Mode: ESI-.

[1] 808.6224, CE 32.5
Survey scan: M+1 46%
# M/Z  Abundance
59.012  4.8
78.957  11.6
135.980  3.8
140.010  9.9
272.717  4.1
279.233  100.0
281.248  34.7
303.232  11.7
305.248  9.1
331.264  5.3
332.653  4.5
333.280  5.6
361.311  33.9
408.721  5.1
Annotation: Tentatively the lipid PE O-42:4 (C47H88NO7P, [M-H]-). Retention time: 212 s.
Annotated peaks: 279.233 C18H31O2-; 281.248 C18H33O2-; 303.232 C20H31O2-; 305.248 C20H33O2-

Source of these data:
Organism: Homo sapiens
Instrument: Thermo Q Exactive Orbitrap
Preparation in this study: 10 uL whole blood extracted with 90 uL cold methanol, vortexed, centrifuged. Reversed-phase C18 (Kinetex), Q Exactive Orbitrap, positive and negative modes, full MS 125-1500 m/z, top 10 data-dependent MS2.
Sample: extract: methanol; clinical group: MSUD after liver transplant; method: reversed-phase C18, negative mode; material: whole blood; sample source: Whole blood
Title: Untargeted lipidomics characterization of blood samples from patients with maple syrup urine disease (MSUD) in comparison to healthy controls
